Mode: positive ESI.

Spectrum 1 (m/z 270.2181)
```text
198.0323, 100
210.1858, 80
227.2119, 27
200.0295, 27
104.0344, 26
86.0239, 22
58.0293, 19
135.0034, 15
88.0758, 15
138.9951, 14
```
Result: The ion is C14H28N3O2+. A better scan would help confirm this. RT = 3.3 min
